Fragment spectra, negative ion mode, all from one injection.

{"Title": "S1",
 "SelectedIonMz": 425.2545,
 "data": [[59.014, 1000, "C2H3O2-"], [71.014, 43, "C3H3O2-"]]}
Annotation: Tentative composition C23H37O7-. (p = 0.73). Energy setting: 27.5.

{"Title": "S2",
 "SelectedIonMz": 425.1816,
 "data": [[59.014, 1000, "C2H3O2-"], [85.029, 124, "C4H5O2-"], [87.045, 46, "C4H7O2-"], [93.035, 71, "C6H5O-"], [96.960, 73], [111.045, 41, "C6H7O2-"], [180.025, 53], [203.108, 48, "C13H15O2-"], [247.098, 45, "C14H15O4-"], [269.139, 178, "C14H21O5-"], [295.101, 475], [296.105, 45]]}
Annotation: Tentative composition C21H29O9-. (p = 0.83). Energy setting: 27.5.

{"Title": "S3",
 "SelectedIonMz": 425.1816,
 "data": [[59.014, 711, "C2H3O2-"], [61.988, 306], [71.014, 100, "C3H3O2-"], [79.957, 441], [80.965, 57], [85.029, 160, "C4H5O2-"], [93.035, 162, "C6H5O-"], [96.960, 97], [99.045, 1000, "C5H7O2-"], [101.043, 54], [129.038, 64], [135.045, 98, "C8H7O2-"], [147.082, 86, "C10H11O-"], [148.053, 91], [157.066, 58, "C11H9O-"], [159.081, 89, "C11H11O-"], [173.046, 324, "C7H9O5-"], [176.040, 357], [179.035, 97, "C9H7O4-"], [180.043, 126, "C9H8O4-•"], [189.128, 92, "C13H17O-"], [191.056, 437, "C7H11O6-"], [201.092, 89, "C13H13O2-"], [203.108, 724, "C13H15O2-"], [204.111, 80], [213.092, 142, "C14H13O2-"], [231.102, 108], [277.110, 146, "C15H17O5-"]]}
Annotation: Tentative composition C21H29O9-. (p = 0.89). Energy setting: 27.5.

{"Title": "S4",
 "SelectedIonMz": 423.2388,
 "data": [[59.014, 1000, "C2H3O2-"]]}
Annotation: C23H35O7-; most likely C23H36O7 as [M-H]-. No structure assigned. (p = 0.78). Energy setting: 27.5.

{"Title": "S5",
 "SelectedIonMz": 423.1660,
 "data": [[59.014, 817, "C2H3O2-"], [61.988, 84], [71.014, 107, "C3H3O2-"], [72.993, 93, "C2HO3-"], [79.957, 136], [80.965, 46], [85.029, 167, "C4H5O2-"], [87.009, 107, "C3H3O3-"], [93.035, 70, "C6H5O-"], [96.960, 367], [99.045, 1000, "C5H7O2-"], [100.049, 44], [161.097, 49, "C11H13O-"], [164.047, 109, "C9H8O3-•"], [173.045, 79], [191.056, 127, "C7H11O6-"], [203.107, 188], [219.102, 179, "C13H15O3-"], [231.102, 108], [247.097, 225], [249.111, 43], [338.252, 40], [353.433, 41], [423.161, 124]]}
Annotation: C21H27O9-; most likely C21H28O9 as [M-H]-. No structure assigned. (p = 0.71). Energy setting: 27.5.

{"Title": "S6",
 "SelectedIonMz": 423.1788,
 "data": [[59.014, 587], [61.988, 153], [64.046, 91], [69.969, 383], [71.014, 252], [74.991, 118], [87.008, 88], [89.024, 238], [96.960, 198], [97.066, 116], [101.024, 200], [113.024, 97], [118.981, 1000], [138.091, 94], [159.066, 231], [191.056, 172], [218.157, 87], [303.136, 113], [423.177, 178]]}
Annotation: By mass alone: 97.066 C6H9O-, 89.024 C3H5O3-, 71.014 C3H3O2-, 59.014 C2H3O2-. Energy setting: 27.5.

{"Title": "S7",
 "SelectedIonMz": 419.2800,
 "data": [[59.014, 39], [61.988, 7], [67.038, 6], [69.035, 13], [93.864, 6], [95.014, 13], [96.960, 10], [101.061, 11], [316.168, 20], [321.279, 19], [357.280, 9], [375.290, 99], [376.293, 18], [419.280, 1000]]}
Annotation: Tentative composition C25H39O5-. Energy setting: 27.5.

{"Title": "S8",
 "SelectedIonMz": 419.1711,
 "data": [[59.014, 1000, "C2H3O2-"], [99.045, 100, "C5H7O2-"], [215.108, 52, "C14H15O2-"]]}
Annotation: C22H27O8-; most likely C22H28O8 as [M-H]-. No structure assigned. (p = 0.85). Energy setting: 27.5.
Structure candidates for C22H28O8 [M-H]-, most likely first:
  CC=C(C)C(=O)OC1CC(C)C2(O)CCC(C)(C=C3OC(=O)C(COC(C)=O)=C31)O2 8%
  Eupacunolin, C=C1C(=O)OC2C=C(CO)C(OC(C)=O)CC(O)C(C)=CC(OC(=O)C(C)=CC)C12 5%
  not listed 87%

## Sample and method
Study organism: Helianthus annuus
Acquired on: Q Exactive
Study: Reference metabolome of Helianthus annuus, several tissues, redundant spectra removed
